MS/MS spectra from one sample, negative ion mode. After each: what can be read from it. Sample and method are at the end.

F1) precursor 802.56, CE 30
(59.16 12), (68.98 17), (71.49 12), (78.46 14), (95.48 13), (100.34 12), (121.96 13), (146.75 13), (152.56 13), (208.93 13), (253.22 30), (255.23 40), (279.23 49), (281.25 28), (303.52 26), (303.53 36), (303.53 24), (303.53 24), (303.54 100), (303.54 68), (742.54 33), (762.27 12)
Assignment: Ion formula probably C43H81NO10P-. The call may need more than this one scan.

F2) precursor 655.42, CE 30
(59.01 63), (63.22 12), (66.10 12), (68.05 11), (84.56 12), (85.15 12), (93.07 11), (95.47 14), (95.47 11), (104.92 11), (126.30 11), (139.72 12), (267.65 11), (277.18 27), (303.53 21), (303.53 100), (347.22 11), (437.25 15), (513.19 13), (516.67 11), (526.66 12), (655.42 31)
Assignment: Ion formula probably C39H59O8-. The call may need more than this one scan.
